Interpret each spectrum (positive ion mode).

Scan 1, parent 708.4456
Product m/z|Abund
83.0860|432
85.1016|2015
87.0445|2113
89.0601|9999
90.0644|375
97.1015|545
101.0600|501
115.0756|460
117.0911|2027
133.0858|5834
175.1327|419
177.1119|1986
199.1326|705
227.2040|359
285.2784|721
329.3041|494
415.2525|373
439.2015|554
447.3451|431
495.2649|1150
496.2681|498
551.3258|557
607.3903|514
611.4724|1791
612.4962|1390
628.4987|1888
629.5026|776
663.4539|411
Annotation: By mass alone: 117.0911 C6H13O2+, 101.0600 C5H9O2+, 97.1015 C7H13+, 89.0601 C4H9O2+, 87.0445 C4H7O2+, 85.1016 C6H13+. Often a marker: 89.0601 (polyethylene glycol unit); isomers are possible. Formula: undetermined. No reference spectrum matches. tR 370 s.

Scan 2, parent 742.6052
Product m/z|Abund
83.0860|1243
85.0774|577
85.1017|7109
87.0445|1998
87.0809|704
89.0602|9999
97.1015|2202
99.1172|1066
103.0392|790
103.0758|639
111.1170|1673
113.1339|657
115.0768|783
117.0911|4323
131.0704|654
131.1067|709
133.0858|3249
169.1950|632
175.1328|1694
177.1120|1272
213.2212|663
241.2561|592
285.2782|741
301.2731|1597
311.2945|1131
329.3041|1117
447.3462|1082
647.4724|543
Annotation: Ion C39H84NO11+, likely [M+NH4]+ of C39H80O11; structure open. Confidence 0.86. tR 371 s.
Peak formulas, by exact mass: 329.3041 = C20H41O3+; 311.2945 = C20H39O2+; 301.2731 = C18H37O3+; 285.2782 = C18H37O2+; 213.2212 = C14H29O+; 175.1328 = C9H19O3+; 169.1950 = C12H25+; 131.1067 = C7H15O2+; 131.0704 = C6H11O3+; 117.0911 = C6H13O2+; 111.1170 = C8H15+; 103.0758 = C5H11O2+; 103.0392 = C4H7O3+; 99.1172 = C7H15+; 97.1015 = C7H13+; 87.0809 = C5H11O+; 87.0445 = C4H7O2+; 85.1017 = C6H13+; 83.0860 = C6H11+

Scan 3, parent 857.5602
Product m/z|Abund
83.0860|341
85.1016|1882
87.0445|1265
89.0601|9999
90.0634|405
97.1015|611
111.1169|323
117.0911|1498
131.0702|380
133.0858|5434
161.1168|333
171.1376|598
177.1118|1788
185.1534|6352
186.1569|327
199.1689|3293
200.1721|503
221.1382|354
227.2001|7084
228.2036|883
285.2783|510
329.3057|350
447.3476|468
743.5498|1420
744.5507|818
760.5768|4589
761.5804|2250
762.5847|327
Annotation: By mass alone: 117.0911 C6H13O2+, 97.1015 C7H13+, 89.0601 C4H9O2+, 87.0445 C4H7O2+, 85.1016 C6H13+. Often a marker: 89.0601 (polyethylene glycol unit); isomers are possible. Formula: undetermined. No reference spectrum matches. tR 366 s.

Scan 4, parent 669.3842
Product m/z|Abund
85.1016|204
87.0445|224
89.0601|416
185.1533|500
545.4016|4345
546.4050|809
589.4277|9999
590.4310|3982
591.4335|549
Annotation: Tentatively CCCCCCCCCCCCCCOCCOCCOCCOCCOCCOCCOCCOCCOS(=O)(=O)O or a related isomer (C30H62O12S, [M+Na]+). Confidence 0.62. tR 365 s.
Chance of each structure for C30H62O12S [M+Na]+: CCCCCCCCCCCCCCOCCOCCOCCOCCOCCOCCOCCOCCOS(=O)(=O)O: 0.62; none of these: 0.38
Peak formulas, by exact mass: 589.4277 = C30H62NaO9+ loss of SO3; 545.4016 = C28H58NaO8+; 185.1533 = C11H21O2+; 89.0601 = C4H9O2+

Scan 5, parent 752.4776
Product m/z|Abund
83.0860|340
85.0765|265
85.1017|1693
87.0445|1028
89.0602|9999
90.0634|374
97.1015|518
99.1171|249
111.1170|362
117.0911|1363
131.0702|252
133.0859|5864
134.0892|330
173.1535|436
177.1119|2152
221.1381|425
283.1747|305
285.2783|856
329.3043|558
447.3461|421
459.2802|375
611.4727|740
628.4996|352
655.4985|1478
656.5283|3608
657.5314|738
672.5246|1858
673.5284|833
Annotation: Tentatively CCCCCCCCCCCCCCOCCOCCOCCOCCOCCOCCOCCOCCOCCOCCOS(=O)(=O)O or a related isomer (C34H70O14S, [M+NH4]+). Confidence 0.55. tR 367 s.
Chance of each structure for C34H70O14S [M+NH4]+: CCCCCCCCCCCCCCOCCOCCOCCOCCOCCOCCOCCOCCOCCOCCOS(=O)(=O)O: 0.55; none of these: 0.45
Peak formulas, by exact mass: 655.4985 = C34H71O11+ loss of H3NO3S; 611.4727 = C32H67O10+; 329.3043 = C20H41O3+; 285.2783 = C18H37O2+; 221.1381 = C10H21O5+; 177.1119 = C8H17O4+; 173.1535 = C10H21O2+; 117.0911 = C6H13O2+; 97.1015 = C7H13+; 89.0602 = C4H9O2+; 87.0445 = C4H7O2+; 85.1017 = C6H13+

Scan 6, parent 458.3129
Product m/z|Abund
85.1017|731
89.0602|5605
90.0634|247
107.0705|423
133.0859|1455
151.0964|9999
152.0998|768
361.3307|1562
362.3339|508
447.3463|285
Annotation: Likely 2-[2-(2-pentadecoxyethoxy)ethoxy]ethyl hydrogen sulfate, CCCCCCCCCCCCCCCOCCOCCOCCOS(=O)(=O)O or a close isomer (C21H44O7S, [M+NH4]+). Confidence 0.71. tR 369 s.
Chance of each structure for C21H44O7S [M+NH4]+: 2-[2-(2-pentadecoxyethoxy)ethoxy]ethyl hydrogen sulfate, CCCCCCCCCCCCCCCOCCOCCOCCOS(=O)(=O)O: 0.71; none of these: 0.29
Peak formulas, by exact mass: 361.3307 = C21H45O4+ loss of H3NO3S; 151.0964 = C6H15O4+; 107.0705 = C4H11O3+; 89.0602 = C4H9O2+; 85.1017 = C6H13+

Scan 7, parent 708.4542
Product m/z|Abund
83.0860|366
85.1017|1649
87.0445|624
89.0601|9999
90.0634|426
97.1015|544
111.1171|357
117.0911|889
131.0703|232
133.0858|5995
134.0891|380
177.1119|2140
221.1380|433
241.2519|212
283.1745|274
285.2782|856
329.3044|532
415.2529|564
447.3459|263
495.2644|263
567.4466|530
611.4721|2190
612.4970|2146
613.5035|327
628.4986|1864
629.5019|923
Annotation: Ion C32H70NO13S+, likely [M+NH4]+ of C32H66O13S; structure open. Confidence 0.87. tR 365 s.
Chance of each structure for C32H66O13S [M+NH4]+: CCCCCCCCCCCCCCOCCOCCOCCOCCOCCOCCOCCOCCOCCOS(=O)(=O)O: 0.50; none of these: 0.50
Peak formulas, by exact mass: 611.4721 = C32H67O10+ loss of H3NO3S; 567.4466 = C30H63O9+; 415.2529 = C18H39O10+; 329.3044 = C20H41O3+; 285.2782 = C18H37O2+; 221.1380 = C10H21O5+; 177.1119 = C8H17O4+; 117.0911 = C6H13O2+; 97.1015 = C7H13+; 89.0601 = C4H9O2+; 87.0445 = C4H7O2+; 85.1017 = C6H13+

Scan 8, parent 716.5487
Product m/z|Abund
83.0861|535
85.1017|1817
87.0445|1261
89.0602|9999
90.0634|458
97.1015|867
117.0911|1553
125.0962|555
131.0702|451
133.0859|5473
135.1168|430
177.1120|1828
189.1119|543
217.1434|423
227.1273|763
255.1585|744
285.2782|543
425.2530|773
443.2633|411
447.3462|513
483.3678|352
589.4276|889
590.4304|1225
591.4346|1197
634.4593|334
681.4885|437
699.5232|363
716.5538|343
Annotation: Tentatively CCCCCCCCCCCCCCOCCOCCOCCOCCOCCOCCOCCOCCOCCOCCOCCO or a related isomer (C36H74O12, [M+NH4]+). Confidence 0.65. tR 366 s.
Chance of each structure for C36H74O12 [M+NH4]+: CCCCCCCCCCCCCCOCCOCCOCCOCCOCCOCCOCCOCCOCCOCCOCCO: 0.65; none of these: 0.35
Peak formulas, by exact mass: 716.5538 = C36H78NO12+ precursor; 285.2782 = C18H37O2+; 255.1585 = C14H23O4+; 227.1273 = C12H19O4+; 217.1434 = C11H21O4+; 189.1119 = C9H17O4+; 177.1120 = C8H17O4+; 135.1168 = C10H15+; 131.0702 = C6H11O3+; 125.0962 = C8H13O+; 117.0911 = C6H13O2+; 97.1015 = C7H13+; 89.0602 = C4H9O2+; 87.0445 = C4H7O2+; 85.1017 = C6H13+; 83.0861 = C6H11+

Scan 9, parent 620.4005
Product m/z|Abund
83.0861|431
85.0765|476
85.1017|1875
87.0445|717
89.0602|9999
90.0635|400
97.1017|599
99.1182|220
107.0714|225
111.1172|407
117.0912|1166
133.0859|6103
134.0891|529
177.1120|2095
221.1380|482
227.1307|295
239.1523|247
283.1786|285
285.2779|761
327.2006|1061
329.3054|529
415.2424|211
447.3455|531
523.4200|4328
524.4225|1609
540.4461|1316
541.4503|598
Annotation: Likely CCCCCCCCCCCCCCOCCOCCOCCOCCOCCOCCOCCOS(=O)(=O)O or a close isomer (C28H58O11S, [M+NH4]+). Confidence 0.71. tR 370 s.
Chance of each structure for C28H58O11S [M+NH4]+: CCCCCCCCCCCCCCOCCOCCOCCOCCOCCOCCOCCOS(=O)(=O)O: 0.71; none of these: 0.29
Peak formulas, by exact mass: 523.4200 = C28H59O8+ loss of H3NO3S; 329.3054 = C20H41O3+; 327.2006 = C14H31O8+; 285.2779 = C18H37O2+; 221.1380 = C10H21O5+; 177.1120 = C8H17O4+; 117.0912 = C6H13O2+; 111.1172 = C8H15+; 97.1017 = C7H13+; 89.0602 = C4H9O2+; 87.0445 = C4H7O2+; 85.1017 = C6H13+; 83.0861 = C6H11+

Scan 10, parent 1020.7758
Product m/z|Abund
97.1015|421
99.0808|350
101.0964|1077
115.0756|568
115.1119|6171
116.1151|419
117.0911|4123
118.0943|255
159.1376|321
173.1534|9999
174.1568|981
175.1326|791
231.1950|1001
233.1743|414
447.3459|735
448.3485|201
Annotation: Tentative composition C52H110NO17+. Confidence 0.64. tR 368 s.
Chance of each structure for C52H106O17 [M+NH4]+: CCCCOCC(C)OCC(C)OCC(C)OCC(C)OCC(C)OCC(C)OCC(C)OCC(C)OCC(C)OCC(C)OCC(C)OCC(C)OCC(C)OCC(C)OCC(C)OCC(C)O: 0.48; none of these: 0.52
Peak formulas, by exact mass: 447.3459 = C28H47O4+; 233.1743 = C12H25O4+; 231.1950 = C13H27O3+; 175.1326 = C9H19O3+; 173.1534 = C10H21O2+; 117.0911 = C6H13O2+; 115.1119 = C7H15O+; 115.0756 = C6H11O2+; 101.0964 = C6H13O+; 97.1015 = C7H13+

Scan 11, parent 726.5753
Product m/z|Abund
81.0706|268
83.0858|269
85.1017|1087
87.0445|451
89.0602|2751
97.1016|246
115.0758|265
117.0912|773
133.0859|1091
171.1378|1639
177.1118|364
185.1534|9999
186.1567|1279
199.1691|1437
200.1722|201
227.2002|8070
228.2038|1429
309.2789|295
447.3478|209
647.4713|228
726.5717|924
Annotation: Tentatively CCCCCCCCCCCC(=O)OCCOCCOCCOCCOCCOCCOCCOCCOCCOCCCCCCCC or a related isomer (C38H76O11, [M+NH4]+). This scan alone may not settle the call. Confidence 0.62. tR 369 s.
Chance of each structure for C38H76O11 [M+NH4]+: CCCCCCCCCCCC(=O)OCCOCCOCCOCCOCCOCCOCCOCCOCCOCCCCCCCC: 0.62; none of these: 0.38
Peak formulas, by exact mass: 726.5717 = C38H80NO11+ precursor; 227.2002 = C14H27O2+; 199.1691 = C12H23O2+; 185.1534 = C11H21O2+; 171.1378 = C10H19O2+; 117.0912 = C6H13O2+; 87.0445 = C4H7O2+; 85.1017 = C6H13+

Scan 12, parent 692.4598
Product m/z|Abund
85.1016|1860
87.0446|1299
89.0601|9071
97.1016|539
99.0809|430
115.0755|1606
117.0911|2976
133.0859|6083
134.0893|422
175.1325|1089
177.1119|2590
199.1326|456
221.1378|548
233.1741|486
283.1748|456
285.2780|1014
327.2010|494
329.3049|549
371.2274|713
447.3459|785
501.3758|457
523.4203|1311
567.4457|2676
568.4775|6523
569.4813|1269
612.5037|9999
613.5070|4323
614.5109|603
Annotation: Tentative composition C35H66NO12+. This spectrum alone may not be enough to confirm it. Confidence 0.62. tR 365 s.
Chance of each structure for C35H62O12 [M+NH4]+: CCCCCCCCc1ccc(OCCOCCOCCOCCOCCOCCOCCOCCOCCOCCC(=O)O)cc1: 0.10; CCCCCCCCc1ccc(OCCOCCOCCOCCOCCOCCOCCOCCOCCOCC(=O)OC)cc1: 0.03; none of these: 0.87
Peak formulas, by exact mass: 567.4457 = C30H63O9+; 523.4203 = C28H59O8+; 371.2274 = C16H35O9+; 329.3049 = C20H41O3+; 327.2010 = C14H31O8+; 285.2780 = C18H37O2+; 283.1748 = C12H27O7+; 233.1741 = C12H25O4+; 221.1378 = C10H21O5+; 199.1326 = C11H19O3+; 177.1119 = C8H17O4+; 175.1325 = C9H19O3+; 117.0911 = C6H13O2+; 115.0755 = C6H11O2+; 99.0809 = C6H11O+; 97.1016 = C7H13+; 89.0601 = C4H9O2+; 87.0446 = C4H7O2+; 85.1016 = C6H13+

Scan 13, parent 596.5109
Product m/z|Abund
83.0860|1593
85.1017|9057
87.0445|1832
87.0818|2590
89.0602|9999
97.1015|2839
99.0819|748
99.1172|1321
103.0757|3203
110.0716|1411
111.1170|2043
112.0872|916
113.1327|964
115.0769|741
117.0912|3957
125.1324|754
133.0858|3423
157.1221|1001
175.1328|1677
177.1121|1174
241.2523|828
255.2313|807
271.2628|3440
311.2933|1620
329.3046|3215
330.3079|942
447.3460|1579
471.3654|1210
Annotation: Tentatively CCCCCCCCCCCCCCCOCC(C)OCC(C)OCC(C)OCCOCCOCCOCCO or a related isomer (C32H66O8, [M+NH4]+). Confidence 0.51. tR 369 s.
Peak formulas, by exact mass: 311.2933 = C20H39O2+; 271.2628 = C17H35O2+; 255.2313 = C16H31O2+; 241.2523 = C16H33O+; 175.1328 = C9H19O3+; 157.1221 = C9H17O2+; 125.1324 = C9H17+; 117.0912 = C6H13O2+; 113.1327 = C8H17+; 111.1170 = C8H15+; 103.0757 = C5H11O2+; 99.1172 = C7H15+; 97.1015 = C7H13+; 87.0445 = C4H7O2+; 85.1017 = C6H13+; 83.0860 = C6H11+

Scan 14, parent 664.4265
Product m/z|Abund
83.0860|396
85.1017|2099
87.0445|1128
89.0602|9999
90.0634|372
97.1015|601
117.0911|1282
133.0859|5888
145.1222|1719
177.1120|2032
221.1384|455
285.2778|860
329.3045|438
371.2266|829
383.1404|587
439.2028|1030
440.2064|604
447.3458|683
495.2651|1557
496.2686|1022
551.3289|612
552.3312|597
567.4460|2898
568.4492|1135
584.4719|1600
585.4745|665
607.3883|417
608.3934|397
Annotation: Ion C30H66NO12S+, likely [M+NH4]+ of C30H62O12S; structure open. Confidence 0.90. tR 370 s.
Chance of each structure for C30H62O12S [M+NH4]+: CCCCCCCCCCCCCCOCCOCCOCCOCCOCCOCCOCCOCCOS(=O)(=O)O: 0.50; none of these: 0.50
Peak formulas, by exact mass: 567.4460 = C30H63O9+ loss of H3NO3S; 371.2266 = C16H35O9+; 329.3045 = C20H41O3+; 285.2778 = C18H37O2+; 221.1384 = C10H21O5+; 177.1120 = C8H17O4+; 145.1222 = C8H17O2+; 117.0911 = C6H13O2+; 97.1015 = C7H13+; 89.0602 = C4H9O2+; 87.0445 = C4H7O2+; 85.1017 = C6H13+

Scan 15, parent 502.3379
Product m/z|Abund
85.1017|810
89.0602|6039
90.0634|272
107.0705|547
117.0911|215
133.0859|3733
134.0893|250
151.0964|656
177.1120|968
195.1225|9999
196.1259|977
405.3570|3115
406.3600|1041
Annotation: Tentatively CCCCCCCCCCCCCCCOCCOCCOCCOCCOS(=O)(=O)O or a related isomer (C23H48O8S, [M+NH4]+). Class: Organic sulfuric acids and derivatives. Confidence 0.65. tR 371 s.
Chance of each structure for C23H48O8S [M+NH4]+: CCCCCCCCCCCCCCCOCCOCCOCCOCCOS(=O)(=O)O: 0.65; none of these: 0.35
Peak formulas, by exact mass: 405.3570 = C23H49O5+ loss of H3NO3S; 195.1225 = C8H19O5+; 177.1120 = C8H17O4+; 151.0964 = C6H15O4+; 107.0705 = C4H11O3+; 89.0602 = C4H9O2+; 85.1017 = C6H13+

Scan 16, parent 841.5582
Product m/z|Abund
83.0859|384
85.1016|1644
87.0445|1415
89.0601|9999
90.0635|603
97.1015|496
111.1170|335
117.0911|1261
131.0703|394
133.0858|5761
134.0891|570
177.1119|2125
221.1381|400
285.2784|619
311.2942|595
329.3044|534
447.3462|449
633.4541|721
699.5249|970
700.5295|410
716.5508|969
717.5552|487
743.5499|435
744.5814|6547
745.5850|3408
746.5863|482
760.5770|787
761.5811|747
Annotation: By mass alone: 117.0911 C6H13O2+, 89.0601 C4H9O2+, 87.0445 C4H7O2+, 85.1016 C6H13+. Often a marker: 89.0601 (polyethylene glycol unit); isomers are possible. Formula: undetermined. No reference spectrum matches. tR 365 s.

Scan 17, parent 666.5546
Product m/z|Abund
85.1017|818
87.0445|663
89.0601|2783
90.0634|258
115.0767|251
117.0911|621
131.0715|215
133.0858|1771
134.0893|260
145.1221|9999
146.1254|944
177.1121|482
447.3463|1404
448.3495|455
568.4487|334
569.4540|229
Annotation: By mass alone: 117.0911 C6H13O2+, 89.0601 C4H9O2+, 87.0445 C4H7O2+, 85.1017 C6H13+. Often a marker: 89.0601 (polyethylene glycol unit); isomers are possible. Formula: undetermined. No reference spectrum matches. tR 369 s.

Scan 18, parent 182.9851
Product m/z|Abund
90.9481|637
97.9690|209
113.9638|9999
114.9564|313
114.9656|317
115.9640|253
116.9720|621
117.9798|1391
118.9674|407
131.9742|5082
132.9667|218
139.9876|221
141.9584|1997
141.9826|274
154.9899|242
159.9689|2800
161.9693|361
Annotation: Reads as inorganic or metal-containing ion. Confidence 0.80. tR 367 s.

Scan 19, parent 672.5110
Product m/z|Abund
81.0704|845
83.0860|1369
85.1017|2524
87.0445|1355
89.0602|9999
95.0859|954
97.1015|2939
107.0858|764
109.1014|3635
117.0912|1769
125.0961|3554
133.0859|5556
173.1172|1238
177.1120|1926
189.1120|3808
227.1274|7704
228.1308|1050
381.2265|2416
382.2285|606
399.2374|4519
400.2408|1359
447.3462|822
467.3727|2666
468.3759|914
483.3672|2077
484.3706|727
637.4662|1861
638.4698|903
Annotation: By mass alone: 125.0961 C8H13O+, 117.0912 C6H13O2+, 109.1014 C8H13+, 107.0858 C8H11+, 97.1015 C7H13+, 95.0859 C7H11+, 89.0602 C4H9O2+, 87.0445 C4H7O2+, 85.1017 C6H13+, 83.0860 C6H11+, 81.0704 C6H9+. Often a marker: 89.0602 (polyethylene glycol unit); isomers are possible. Formula: undetermined. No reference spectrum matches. tR 369 s.

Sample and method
Source given for the study: environmental samples
Mass spectrometer: Q Exactive
Study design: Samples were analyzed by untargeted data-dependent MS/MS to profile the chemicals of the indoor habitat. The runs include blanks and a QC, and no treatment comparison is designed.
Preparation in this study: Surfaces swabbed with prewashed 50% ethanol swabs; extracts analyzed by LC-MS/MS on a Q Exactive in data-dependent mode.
Material: surface swab
Setting: roommates apartment
Extract: 50% ethanol swab
Study: MS Human Habitat Group 4
Accession: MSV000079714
